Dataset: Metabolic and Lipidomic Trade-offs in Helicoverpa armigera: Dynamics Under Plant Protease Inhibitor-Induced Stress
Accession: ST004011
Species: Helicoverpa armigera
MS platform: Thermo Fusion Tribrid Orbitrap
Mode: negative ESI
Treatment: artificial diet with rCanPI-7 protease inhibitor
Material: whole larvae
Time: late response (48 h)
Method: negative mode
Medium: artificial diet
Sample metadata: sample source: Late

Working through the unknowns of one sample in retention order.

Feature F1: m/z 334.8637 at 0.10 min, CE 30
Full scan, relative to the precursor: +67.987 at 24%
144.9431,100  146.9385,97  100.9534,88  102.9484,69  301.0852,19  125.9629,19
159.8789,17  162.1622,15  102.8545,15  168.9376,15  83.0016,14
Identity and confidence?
Reads as inorganic or metal-containing ion. Estimated probability 0.80.

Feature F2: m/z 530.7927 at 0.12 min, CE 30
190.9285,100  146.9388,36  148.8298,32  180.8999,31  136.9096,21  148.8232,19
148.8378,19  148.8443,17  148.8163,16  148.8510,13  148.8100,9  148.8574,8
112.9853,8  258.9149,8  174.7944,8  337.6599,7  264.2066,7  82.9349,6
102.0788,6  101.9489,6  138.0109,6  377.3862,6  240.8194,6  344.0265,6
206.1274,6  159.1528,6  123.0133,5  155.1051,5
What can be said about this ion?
Reads as inorganic or metal-containing ion. Estimated probability 0.65. The spectrum may be mixed.

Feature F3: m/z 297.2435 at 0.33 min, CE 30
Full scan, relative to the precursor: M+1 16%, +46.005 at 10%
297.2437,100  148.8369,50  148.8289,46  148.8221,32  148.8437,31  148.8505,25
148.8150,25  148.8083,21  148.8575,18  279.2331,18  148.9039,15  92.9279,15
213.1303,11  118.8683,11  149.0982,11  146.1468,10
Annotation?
Composition C18H33O3-; not identified further. This scan alone may not settle the call. Some main peaks are unassigned, so the spectrum may be mixed.

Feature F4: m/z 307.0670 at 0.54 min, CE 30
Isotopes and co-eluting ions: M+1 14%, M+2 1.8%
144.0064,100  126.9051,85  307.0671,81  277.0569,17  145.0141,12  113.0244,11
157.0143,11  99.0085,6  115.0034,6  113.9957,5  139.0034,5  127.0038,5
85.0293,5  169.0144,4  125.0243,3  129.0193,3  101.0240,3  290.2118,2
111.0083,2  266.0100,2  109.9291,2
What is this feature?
Losses from the precursor: CH2O to 277.0569, C6H10O5 to 145.0141.

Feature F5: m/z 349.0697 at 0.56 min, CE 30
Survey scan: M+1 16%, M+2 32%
151.0400,100[C8H7O3-]  126.9050,62  187.1088,5  289.0771,4  136.0164,3  209.2295,1
123.8608,1  229.0834,1  130.0876,1  224.9186,1  125.0240,1
What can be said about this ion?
Likely formula C14H18O8 ([M+Cl]-, ion C14H18ClO8-). Estimated probability 0.84.
Structure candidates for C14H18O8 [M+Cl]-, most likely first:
COC(=O)c1ccc(OC2OC(CO)C(O)C(O)C2O)cc1 0.49
COC(=O)c1cccc(OC2OC(CO)C(O)C(O)C2O)c1 0.05
none of these 0.46

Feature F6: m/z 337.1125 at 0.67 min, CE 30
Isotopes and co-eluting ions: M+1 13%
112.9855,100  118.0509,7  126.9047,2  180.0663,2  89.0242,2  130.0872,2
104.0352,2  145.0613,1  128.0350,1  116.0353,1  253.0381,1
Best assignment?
Ion formula probably C13H21O10-. Another ion of the same compound would help confirm this. Some main peaks are unassigned, so the spectrum may be mixed.

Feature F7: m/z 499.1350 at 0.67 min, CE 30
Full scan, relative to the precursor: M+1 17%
112.9855,100[C2F3O2-]  145.0619,16[C5H9N2O3-]  167.0348,7[C8H7O4-]  301.0721,6  185.0930,5[C8H13N2O3-]  126.9046,4
128.0348,4[C5H6NO3-]  185.0226,4  104.0351,3  252.1433,3  185.0835,3  211.9080,3
190.0503,3  257.2234,3  309.0695,3  96.9507,2  91.0864,2  81.9882,2
91.0573,2  203.9275,2
Best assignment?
Likely formula C20H22N2O6 ([M+CF3COO]-, ion C22H22F3N2O8-). Another ion of the same compound would help confirm this. Estimated probability 0.75.

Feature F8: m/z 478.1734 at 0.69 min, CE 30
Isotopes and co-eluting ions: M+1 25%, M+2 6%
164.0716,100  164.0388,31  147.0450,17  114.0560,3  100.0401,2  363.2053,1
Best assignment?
Formula candidates: C24H32NO5S2-, score 0.43; C20H32NO10S-, score 0.11.

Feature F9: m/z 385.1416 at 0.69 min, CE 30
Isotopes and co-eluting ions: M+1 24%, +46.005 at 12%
190.0509,100[C10H8NO3-]  194.0822,55[C10H12NO3-]  148.0403,39[C8H6NO2-]  147.0325,29[C8H5NO2-•]  164.0715,10[C9H10NO2-]  205.1082,8
180.0665,7[C9H10NO3-]  145.0614,7[C5H9N2O3-]  118.0506,6[C4H8NO3-]  215.0827,6[C12H11N2O2-]  221.1181,5[C13H17O3-]  112.9854,5
128.0351,4[C5H6NO3-]  126.9049,4  127.0511,4[C5H7N2O2-]  179.0710,4  192.0665,4  89.0242,3
131.0461,3  122.0720,3  164.0386,3  123.0448,3  119.0347,2  119.0543,2
128.9286,2  124.0308,2  256.0913,2  120.0449,2
What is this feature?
Ion formula probably C20H21N2O6-. Estimated probability 0.81.

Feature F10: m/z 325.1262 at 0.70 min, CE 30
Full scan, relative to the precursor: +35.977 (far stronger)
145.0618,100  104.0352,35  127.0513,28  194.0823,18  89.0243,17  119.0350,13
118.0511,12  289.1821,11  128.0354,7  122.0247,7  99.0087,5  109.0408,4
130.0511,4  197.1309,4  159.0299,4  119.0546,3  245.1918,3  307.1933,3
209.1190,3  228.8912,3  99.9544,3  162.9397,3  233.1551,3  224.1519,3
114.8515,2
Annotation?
Losses from the precursor: C6H12O6 to 145.0618. Formula candidates: C11H21N2O9-, score 0.34; C12H25N2O4S2-, score 0.09.

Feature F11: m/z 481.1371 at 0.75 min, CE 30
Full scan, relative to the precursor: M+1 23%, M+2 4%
167.0349,100[C8H7O4-]  145.0615,5  108.0217,4  152.0114,2  112.9853,2
Best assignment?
Likely formula C22H26O12 ([M-H]-, ion C22H25O12-). Estimated probability 0.84.
Structure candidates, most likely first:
COc1cc(C(=O)OCc2ccc(OC3OC(CO)C(O)C(O)C3O)cc2)ccc1O as [M+HCOO]- 0.08
COc1cc(C(=O)OCc2ccc(OC3OC(CO)C(O)C(O)C3O)c(OC)c2O)ccc1O as [M-H]- (in silico) 0.05
COc1cc(C(=O)OCc2cc(O)c(OC3OC(CO)C(O)C(O)C3O)c(OC)c2)ccc1O as [M-H]- (in silico) 0.03
none of these 0.84

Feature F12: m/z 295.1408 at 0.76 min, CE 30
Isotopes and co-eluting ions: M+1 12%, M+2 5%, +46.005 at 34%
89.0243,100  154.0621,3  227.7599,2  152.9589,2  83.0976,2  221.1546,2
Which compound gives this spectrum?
Formula candidates: C12H23O8-, score 0.52; C13H19N4O4-, score 0.47.

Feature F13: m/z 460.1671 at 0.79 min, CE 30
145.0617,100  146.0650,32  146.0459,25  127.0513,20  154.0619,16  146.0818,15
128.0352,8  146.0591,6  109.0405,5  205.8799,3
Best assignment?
Not annotated.

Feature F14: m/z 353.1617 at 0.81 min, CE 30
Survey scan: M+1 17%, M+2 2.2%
353.1607,100[C18H25O7- precursor]  217.0870,61[C13H13O3-]  191.1079,5[C12H15O2-]  235.0976,2  89.0243,2  190.0997,1
135.0663,1  168.9167,1  207.8716,1  349.8154,1  196.1295,1  284.8343,1
What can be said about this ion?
Ion formula probably C18H25O7-. Estimated probability 0.78.

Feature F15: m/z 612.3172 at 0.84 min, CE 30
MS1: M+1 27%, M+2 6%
291.1970,100[C18H27O3-]  209.1183,46[C12H17O3-]  171.1022,41[C9H15O3-]  309.2074,38[C18H29O4-]  152.9954,25[C3H6O5P-]  137.0970,22[C9H13O-]
242.0798,21[C7H17NO6P-]  224.0691,19[C7H15NO5P-]  464.2061,13[C20H35NO9P-]  155.1076,13[C9H15O2-]  552.2940,13[C25H47NO10P- (C2H4O2 lost)]  168.0426,13[C4H11NO4P-]
78.9588,12[O3P-]  239.1292,11[C13H19O4-]  247.2063,11[C17H27O-]  197.1181,10[C11H17O3-]  165.1283,10[C11H17O-]  327.2177,10[C18H31O5-]
183.1022,9[C10H15O3-]  534.2867,9[C25H45NO9P- (C2H6O3 lost)]  408.2803,9  167.1075,8[C10H15O2-]  408.2504,7[C19H39NO6P-]  407.3237,7
430.7736,7  432.7667,7  464.3136,7[C23H47NO6P-]  95.0189,7
What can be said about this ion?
Likely formula C26H50NO10P ([M+HCOO]-, ion C27H51NO12P-). Likely class: Glycerophospholipids. Estimated probability 0.86.

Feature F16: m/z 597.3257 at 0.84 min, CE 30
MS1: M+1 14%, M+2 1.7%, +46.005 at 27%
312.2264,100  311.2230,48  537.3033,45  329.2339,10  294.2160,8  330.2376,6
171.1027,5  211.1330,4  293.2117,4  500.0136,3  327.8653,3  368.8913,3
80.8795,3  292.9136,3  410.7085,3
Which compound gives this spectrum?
Ion formula probably C27H51NO11P-. The selected precursor is its M+1 isotope peak.

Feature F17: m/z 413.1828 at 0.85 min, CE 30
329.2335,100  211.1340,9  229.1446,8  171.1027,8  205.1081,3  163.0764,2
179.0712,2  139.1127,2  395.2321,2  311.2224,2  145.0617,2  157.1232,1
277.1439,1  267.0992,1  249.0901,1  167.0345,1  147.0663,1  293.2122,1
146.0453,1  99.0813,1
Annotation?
Ion formula probably C20H29O9-. Another ion of the same compound would help confirm this. Some main peaks are unassigned, so the spectrum may be mixed. The spectrum may be mixed.

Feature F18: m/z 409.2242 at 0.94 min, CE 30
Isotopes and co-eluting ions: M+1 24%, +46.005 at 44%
409.2235,100[C22H33O7- precursor]  273.1496,34[C17H21O3-]  229.1600,22[C16H21O-]  291.1605,15[C17H23O4-]  78.9587,4  257.1767,3[C14H25O4-]
247.1708,2[C16H23O2-]  407.4884,2  132.1733,2  166.0415,2  316.7093,2
Best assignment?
Ion formula probably C22H33O7-. Estimated probability 0.77.

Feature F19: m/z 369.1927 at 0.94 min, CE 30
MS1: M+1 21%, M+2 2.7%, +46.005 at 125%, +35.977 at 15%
163.0765,100[C10H11O2-]  119.0866,10[C9H11-]  148.8291,9  148.8398,8  145.0619,6  148.8490,6
127.0512,5  148.8189,4  154.0621,3  148.8093,3  84.0089,2  148.8767,2
148.8576,2  354.0215,2  121.9261,2  129.8782,2  263.0377,2  331.2505,2
85.9365,2  154.9003,2
Best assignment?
Ion formula probably C19H29O7-. Another ion of the same compound would help confirm this. Estimated probability 0.86.
